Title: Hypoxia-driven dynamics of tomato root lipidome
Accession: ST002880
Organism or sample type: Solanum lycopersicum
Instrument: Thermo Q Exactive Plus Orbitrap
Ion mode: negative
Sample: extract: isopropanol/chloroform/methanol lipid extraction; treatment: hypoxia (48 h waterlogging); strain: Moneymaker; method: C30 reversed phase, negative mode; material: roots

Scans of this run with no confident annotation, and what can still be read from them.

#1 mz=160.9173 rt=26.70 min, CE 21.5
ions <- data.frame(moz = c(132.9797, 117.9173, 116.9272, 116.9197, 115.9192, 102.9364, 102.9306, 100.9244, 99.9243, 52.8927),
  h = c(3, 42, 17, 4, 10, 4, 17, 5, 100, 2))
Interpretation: Reads as inorganic or metal-containing ion. Confidence 0.80. The spectrum may be mixed.

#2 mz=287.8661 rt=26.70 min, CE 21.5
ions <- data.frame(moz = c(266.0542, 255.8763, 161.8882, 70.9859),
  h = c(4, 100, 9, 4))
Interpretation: Reads as inorganic or metal-containing ion. Confidence 0.80.

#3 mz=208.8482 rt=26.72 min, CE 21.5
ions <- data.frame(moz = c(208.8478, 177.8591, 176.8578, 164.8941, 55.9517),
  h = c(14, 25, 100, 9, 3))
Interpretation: Reads as inorganic or metal-containing ion. Confidence 0.80.

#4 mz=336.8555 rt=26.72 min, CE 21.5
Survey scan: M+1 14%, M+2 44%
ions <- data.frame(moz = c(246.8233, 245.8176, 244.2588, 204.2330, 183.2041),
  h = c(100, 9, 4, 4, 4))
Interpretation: Reads as inorganic or metal-containing ion. Confidence 0.65.

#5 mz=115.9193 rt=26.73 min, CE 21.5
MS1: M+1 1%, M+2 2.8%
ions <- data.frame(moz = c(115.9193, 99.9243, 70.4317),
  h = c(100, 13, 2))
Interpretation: Reads as inorganic or metal-containing ion. This scan alone may not settle the call. Confidence 0.78.

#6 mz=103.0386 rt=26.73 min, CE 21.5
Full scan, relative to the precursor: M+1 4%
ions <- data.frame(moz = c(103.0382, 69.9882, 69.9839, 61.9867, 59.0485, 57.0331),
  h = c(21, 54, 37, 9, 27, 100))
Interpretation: Neutral losses: CO2 to 59.0485, CH2O2 to 57.0331.

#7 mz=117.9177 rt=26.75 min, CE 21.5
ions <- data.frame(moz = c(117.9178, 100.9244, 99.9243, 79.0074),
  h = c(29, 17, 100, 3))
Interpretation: Reads as inorganic or metal-containing ion. This scan alone may not settle the call. Confidence 0.78. The spectrum may be mixed.

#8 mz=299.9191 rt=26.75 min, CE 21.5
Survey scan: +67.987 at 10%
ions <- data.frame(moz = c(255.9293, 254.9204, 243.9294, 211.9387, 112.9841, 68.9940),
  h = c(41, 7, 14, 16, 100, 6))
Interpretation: Reads as inorganic or metal-containing ion. Confidence 0.80.
